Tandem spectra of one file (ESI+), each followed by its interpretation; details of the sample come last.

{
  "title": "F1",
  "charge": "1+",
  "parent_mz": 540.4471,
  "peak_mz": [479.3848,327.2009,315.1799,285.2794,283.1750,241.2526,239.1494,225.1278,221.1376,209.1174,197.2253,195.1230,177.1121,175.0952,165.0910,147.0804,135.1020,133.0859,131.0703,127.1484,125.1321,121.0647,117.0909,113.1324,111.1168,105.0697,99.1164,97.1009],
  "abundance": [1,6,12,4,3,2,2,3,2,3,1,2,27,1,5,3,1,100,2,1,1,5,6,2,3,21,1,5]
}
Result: Fragments with one fitting formula: 133.0859 C6H13O3+, 121.0647 C8H9O+, 117.0909 C6H13O2+, 105.0697 C8H9+. Commonly read as 133.0859 (polyethylene glycol unit), though other structures fit. No confident formula. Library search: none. Retention time: 13.8 min.

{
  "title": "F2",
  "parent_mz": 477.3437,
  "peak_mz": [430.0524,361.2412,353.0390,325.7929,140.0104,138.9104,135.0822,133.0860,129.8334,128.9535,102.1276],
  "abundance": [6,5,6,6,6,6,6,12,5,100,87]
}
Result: Fragments with one fitting formula: 133.0860 C6H13O3+, 102.1276 C6H16N+. No confident formula. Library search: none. Retention time: 13.7 min.

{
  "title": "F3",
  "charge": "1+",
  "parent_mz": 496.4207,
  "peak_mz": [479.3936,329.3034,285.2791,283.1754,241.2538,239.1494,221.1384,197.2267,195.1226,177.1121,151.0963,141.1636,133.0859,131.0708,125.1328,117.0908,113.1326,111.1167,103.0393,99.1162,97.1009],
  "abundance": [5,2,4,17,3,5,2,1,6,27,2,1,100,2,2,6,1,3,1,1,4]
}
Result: [M+NH4]+ of C26H54O7; a weak lead is 3,6,9,12,15,18-Hexaoxadotriacontan-1-ol, CCCCCCCCCCCCCCOCCOCCOCCOCCOCCOCCO or something close to it. Retention time: 13.8 min.
Chance of each structure for C26H54O7 [M+NH4]+: 3,6,9,12,15,18-Hexaoxadotriacontan-1-ol, CCCCCCCCCCCCCCOCCOCCOCCOCCOCCOCCO, p=34%; other, p=66%
Assigned peaks: 97.1009 C7H13+; 117.0908 C6H13O2+; 195.1226 C8H19O5+; 239.1494 C10H23O6+; 283.1754 C12H27O7+; 479.3936 C26H55O7+

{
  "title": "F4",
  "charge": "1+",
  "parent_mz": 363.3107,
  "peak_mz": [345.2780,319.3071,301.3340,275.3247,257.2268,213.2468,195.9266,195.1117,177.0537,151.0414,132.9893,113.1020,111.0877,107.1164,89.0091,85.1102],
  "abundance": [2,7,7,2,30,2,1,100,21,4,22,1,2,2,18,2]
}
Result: Ion formula C20H43O5+; adduct and structure open. This scan alone may not settle the call. Some main peaks are unassigned, so the spectrum may be mixed. Retention time: 12.3 min.

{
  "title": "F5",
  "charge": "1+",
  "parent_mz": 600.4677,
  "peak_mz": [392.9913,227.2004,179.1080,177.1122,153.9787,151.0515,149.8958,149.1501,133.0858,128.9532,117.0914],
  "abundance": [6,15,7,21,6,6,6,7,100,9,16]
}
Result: Likely Polidocanol, CCCCCCCCCCCCOCCOCCOCCOCCOCCOCCOCCOCCOCCO or a close isomer (C30H62O10, [M+NH4]+). Retention time: 12.6 min.
Chance of each structure for C30H62O10 [M+NH4]+: Polidocanol, CCCCCCCCCCCCOCCOCCOCCOCCOCCOCCOCCOCCOCCO, p=86%; other, p=14%
Assigned peaks: 117.0914 C6H13O2+; 133.0858 C6H13O3+; 177.1122 C8H17O4+; 227.2004 C14H27O2+

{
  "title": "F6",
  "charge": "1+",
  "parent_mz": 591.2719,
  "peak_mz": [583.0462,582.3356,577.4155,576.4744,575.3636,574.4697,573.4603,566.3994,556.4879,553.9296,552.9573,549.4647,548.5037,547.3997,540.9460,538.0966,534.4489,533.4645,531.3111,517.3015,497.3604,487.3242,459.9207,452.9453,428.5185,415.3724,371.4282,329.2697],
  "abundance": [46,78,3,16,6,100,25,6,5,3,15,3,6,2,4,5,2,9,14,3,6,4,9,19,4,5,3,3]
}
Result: Ion formula C36H40NaO6+; adduct and structure open. Another ion of the same compound would help confirm this. Retention time: 13.7 min.

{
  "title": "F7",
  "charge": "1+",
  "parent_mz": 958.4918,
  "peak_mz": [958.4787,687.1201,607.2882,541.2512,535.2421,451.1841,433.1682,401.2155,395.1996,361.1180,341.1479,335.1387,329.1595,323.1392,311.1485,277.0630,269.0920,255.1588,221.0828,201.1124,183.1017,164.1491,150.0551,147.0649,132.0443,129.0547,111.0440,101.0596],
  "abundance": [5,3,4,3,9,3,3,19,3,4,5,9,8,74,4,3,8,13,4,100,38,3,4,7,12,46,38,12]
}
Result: Fragments with one fitting formula: 129.0547 C6H9O3+, 111.0440 C6H7O2+, 101.0596 C5H9O2+. No confident formula. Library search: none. Retention time: 11.9 min.

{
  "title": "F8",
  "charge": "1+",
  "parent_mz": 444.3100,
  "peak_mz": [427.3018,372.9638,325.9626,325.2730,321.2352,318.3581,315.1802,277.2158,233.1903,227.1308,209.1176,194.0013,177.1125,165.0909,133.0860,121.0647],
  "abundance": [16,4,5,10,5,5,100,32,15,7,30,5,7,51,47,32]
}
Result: Fragments with one fitting formula: 133.0860 C6H13O3+, 121.0647 C8H9O+. Commonly read as 133.0860 (polyethylene glycol unit), though other structures fit. No confident formula. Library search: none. Retention time: 14.4 min.

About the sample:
Organism: Homo sapiens
Acquired on: LTQ Orbitrap Velos
Sample metadata: treatment: mock infection (no virus); method: lipidomics LC-MS/MS, positive mode, HSS T3, LTQ Orbitrap Velos; time: 12 h; material: primary lung fibroblasts
Study: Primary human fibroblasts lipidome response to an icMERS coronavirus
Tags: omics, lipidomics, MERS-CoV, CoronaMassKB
